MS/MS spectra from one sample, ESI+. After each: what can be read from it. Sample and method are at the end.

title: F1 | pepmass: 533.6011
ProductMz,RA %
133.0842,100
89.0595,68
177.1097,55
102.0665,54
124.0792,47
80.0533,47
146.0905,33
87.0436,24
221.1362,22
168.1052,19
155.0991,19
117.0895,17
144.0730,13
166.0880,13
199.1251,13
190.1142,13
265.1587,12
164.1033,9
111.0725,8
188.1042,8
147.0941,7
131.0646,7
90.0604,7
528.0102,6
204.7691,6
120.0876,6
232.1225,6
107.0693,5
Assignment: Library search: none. No confident formula. Fragments with one fitting formula: 107.0693 C4H11O3+, 89.0595 C4H9O2+, 87.0436 C4H7O2+. RT = 4.3 min

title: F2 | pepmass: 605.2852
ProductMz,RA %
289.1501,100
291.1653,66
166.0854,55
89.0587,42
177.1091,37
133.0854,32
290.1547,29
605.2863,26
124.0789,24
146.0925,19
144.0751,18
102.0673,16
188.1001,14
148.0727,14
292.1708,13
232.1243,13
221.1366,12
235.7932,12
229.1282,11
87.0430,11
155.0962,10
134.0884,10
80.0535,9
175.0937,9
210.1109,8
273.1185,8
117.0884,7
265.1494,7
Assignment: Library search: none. No confident formula. Fragments with one fitting formula: 89.0587 C4H9O2+, 87.0430 C4H7O2+. RT = 4.4 min

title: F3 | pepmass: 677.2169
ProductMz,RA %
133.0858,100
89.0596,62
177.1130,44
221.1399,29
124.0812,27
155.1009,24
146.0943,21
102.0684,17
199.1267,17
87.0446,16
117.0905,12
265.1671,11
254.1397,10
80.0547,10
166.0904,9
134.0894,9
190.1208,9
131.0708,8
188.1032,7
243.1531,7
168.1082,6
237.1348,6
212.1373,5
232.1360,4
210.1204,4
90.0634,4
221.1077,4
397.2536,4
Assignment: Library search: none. No confident formula. Fragments with one fitting formula: 89.0596 C4H9O2+, 87.0446 C4H7O2+. RT = 4.3 min

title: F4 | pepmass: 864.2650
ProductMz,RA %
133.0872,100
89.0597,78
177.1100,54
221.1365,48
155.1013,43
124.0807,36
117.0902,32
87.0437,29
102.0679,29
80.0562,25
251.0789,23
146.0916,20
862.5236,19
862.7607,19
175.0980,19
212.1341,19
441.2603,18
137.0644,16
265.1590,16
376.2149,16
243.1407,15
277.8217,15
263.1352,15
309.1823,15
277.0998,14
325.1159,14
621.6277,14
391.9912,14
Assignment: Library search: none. No confident formula. Fragments with one fitting formula: 146.0916 C5H12N3O2+, 89.0597 C4H9O2+, 87.0437 C4H7O2+. RT = 4.3 min

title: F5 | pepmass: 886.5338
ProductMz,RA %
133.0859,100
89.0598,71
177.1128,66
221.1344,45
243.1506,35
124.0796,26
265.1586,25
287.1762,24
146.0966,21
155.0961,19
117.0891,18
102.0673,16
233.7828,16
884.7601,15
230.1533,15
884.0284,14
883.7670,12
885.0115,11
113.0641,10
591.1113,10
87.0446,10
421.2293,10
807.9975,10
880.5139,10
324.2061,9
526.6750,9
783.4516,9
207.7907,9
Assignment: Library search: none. No confident formula. Fragments with one fitting formula: 146.0966 C10H12N+, 89.0598 C4H9O2+, 87.0446 C4H7O2+. RT = 4.3 min

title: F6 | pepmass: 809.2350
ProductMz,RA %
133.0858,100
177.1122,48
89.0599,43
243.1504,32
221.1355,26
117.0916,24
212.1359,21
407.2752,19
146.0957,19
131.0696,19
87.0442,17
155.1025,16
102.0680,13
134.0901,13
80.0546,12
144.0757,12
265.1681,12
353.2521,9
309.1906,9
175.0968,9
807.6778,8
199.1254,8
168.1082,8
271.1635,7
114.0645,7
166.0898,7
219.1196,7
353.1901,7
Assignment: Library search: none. No confident formula. Fragments with one fitting formula: 144.0757 C5H10N3O2+, 89.0599 C4H9O2+, 87.0442 C4H7O2+. RT = 4.2 min

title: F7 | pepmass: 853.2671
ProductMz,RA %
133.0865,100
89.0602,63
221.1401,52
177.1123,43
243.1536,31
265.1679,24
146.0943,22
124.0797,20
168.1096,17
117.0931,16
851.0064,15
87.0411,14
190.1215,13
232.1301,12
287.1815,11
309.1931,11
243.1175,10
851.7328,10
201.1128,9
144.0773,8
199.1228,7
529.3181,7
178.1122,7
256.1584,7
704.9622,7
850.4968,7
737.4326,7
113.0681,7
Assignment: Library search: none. No confident formula. Fragments with one fitting formula: 89.0602 C4H9O2+. RT = 4.3 min

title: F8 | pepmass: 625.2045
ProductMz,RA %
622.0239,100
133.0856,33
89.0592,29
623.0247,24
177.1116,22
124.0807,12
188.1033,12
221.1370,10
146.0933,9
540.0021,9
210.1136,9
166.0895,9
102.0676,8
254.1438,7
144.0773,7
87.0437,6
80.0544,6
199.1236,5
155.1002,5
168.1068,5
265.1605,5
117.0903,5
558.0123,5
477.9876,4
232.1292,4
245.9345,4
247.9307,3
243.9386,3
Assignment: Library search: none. No confident formula. Fragments with one fitting formula: 89.0592 C4H9O2+, 87.0437 C4H7O2+. RT = 4.3 min

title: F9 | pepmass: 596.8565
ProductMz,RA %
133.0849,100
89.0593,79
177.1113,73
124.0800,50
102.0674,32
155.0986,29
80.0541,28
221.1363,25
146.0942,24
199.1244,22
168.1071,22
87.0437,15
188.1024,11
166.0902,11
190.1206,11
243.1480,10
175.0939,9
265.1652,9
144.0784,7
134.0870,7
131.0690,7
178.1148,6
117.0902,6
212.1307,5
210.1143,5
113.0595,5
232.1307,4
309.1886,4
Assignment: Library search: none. No confident formula. Fragments with one fitting formula: 89.0593 C4H9O2+, 87.0437 C4H7O2+. RT = 4.3 min

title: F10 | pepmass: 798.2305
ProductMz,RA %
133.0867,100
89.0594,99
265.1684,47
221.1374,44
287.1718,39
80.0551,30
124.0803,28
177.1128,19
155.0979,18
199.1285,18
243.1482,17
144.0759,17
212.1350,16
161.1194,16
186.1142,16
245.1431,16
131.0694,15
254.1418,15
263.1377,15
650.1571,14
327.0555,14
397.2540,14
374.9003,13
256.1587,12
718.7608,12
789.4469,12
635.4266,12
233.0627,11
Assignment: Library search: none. No confident formula. Fragments with one fitting formula: 144.0759 C5H10N3O2+, 133.0867 C6H13O3+, 89.0594 C4H9O2+. RT = 4.2 min

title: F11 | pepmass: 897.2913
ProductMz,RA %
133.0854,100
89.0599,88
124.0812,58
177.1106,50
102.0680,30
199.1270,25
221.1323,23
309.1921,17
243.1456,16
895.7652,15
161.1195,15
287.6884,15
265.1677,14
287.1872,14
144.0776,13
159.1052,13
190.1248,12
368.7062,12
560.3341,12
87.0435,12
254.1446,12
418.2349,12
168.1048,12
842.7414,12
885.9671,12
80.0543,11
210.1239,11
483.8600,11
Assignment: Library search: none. No confident formula. Fragments with one fitting formula: 89.0599 C4H9O2+, 87.0435 C4H7O2+. RT = 4.3 min

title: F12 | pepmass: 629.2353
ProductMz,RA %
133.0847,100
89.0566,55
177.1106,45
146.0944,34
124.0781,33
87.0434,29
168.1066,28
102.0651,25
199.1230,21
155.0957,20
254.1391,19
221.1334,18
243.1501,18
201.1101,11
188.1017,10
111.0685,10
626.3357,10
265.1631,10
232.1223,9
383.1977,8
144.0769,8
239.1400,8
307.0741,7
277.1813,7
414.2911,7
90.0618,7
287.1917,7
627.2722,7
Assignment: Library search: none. No confident formula. Fragments with one fitting formula: 102.0651 C3H8N3O+, 87.0434 C4H7O2+. RT = 4.4 min

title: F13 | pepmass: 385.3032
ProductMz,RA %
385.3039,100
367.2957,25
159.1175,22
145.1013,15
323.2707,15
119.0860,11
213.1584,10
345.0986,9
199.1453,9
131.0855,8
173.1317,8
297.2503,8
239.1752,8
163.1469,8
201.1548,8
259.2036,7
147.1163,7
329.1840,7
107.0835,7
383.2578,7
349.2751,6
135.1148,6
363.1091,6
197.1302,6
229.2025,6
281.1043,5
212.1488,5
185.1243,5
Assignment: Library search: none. No confident formula. Fragments with one fitting formula: 159.1175 C12H15+, 145.1013 C11H13+, 131.0855 C10H11+, 119.0860 C9H11+. RT = 4.4 min

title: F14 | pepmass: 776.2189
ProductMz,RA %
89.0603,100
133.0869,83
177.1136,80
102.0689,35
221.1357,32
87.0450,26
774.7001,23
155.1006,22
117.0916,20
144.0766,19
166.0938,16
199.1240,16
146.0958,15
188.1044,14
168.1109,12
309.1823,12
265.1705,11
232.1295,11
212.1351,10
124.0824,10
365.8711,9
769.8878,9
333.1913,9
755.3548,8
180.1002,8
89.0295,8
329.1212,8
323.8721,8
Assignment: Tentative composition C32H42NO21+. A better scan would help confirm this. RT = 4.2 min.
Peak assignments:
  333.1913 C16H29O7+
  329.1212 C15H21O8+
  177.1136 C8H17O4+
  133.0869 C6H13O3+
  117.0916 C6H13O2+
  89.0603 C4H9O2+
  87.0450 C4H7O2+

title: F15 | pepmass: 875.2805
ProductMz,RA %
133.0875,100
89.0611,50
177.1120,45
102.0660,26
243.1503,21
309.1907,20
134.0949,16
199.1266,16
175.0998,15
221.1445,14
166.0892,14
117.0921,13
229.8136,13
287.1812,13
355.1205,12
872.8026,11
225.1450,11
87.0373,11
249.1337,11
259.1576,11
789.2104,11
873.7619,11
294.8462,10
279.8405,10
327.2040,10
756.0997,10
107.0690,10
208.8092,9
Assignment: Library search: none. No confident formula. Fragments with one fitting formula: 117.0921 C6H13O2+, 107.0690 C4H11O3+. RT = 4.3 min

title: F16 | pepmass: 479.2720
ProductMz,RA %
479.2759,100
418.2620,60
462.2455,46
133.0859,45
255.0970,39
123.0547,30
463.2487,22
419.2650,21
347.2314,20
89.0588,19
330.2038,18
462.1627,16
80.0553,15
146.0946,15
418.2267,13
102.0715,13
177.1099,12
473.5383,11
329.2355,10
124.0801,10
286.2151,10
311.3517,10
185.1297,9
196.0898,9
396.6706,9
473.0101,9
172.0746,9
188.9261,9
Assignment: Tentative composition C25H39N2O7+. A better scan would help confirm this. RT = 4.3 min.
Peak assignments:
  479.2759 precursor
  462.2455 C25H36NO7+ (NH3 lost)
  418.2620 C24H36NO5+ (CH3NO2 lost)
  347.2314 C20H31N2O3+ (C5H8O4 lost)
  286.2151 C19H28NO+ (C6H11NO6 lost)
  255.0970 C11H15N2O5+
  185.1297 C9H17N2O2+
  172.0746 C11H10NO+
  123.0547 C6H7N2O+

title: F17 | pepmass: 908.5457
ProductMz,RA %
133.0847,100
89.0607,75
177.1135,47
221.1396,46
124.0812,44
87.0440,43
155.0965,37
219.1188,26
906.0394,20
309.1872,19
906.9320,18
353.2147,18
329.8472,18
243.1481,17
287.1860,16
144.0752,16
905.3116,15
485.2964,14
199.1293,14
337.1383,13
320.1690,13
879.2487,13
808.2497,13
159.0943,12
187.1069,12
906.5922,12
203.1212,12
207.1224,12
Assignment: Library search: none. No confident formula. Fragments with one fitting formula: 89.0607 C4H9O2+, 87.0440 C4H7O2+. RT = 4.3 min

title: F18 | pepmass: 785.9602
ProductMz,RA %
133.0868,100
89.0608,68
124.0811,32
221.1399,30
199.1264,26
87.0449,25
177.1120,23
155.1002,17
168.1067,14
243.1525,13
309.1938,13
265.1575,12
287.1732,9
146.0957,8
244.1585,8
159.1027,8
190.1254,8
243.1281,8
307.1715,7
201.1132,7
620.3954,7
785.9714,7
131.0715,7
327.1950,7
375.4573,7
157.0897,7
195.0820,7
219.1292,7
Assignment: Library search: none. No confident formula. Fragments with one fitting formula: 89.0608 C4H9O2+, 87.0449 C4H7O2+. RT = 4.2 min

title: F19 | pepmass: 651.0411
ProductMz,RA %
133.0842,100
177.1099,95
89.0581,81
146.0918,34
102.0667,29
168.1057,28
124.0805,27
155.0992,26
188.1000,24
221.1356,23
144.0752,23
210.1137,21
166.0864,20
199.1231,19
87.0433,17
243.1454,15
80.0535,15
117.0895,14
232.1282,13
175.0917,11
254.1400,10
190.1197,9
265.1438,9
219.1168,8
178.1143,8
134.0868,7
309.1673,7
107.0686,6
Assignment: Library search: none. No confident formula. Fragments with one fitting formula: 146.0918 C5H12N3O2+, 87.0433 C4H7O2+. RT = 4.3 min

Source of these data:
Organism: Homo sapiens
Acquired on: impact
This injection: extract: ethanol-water (9:1); clinical group: healthy; time: day 6; material: feces; method: C18 reverse phase, ESI positive, Maxis Impact HD
Project: Malawi Legume Study
Keywords: Stool, metabolomics
Accession: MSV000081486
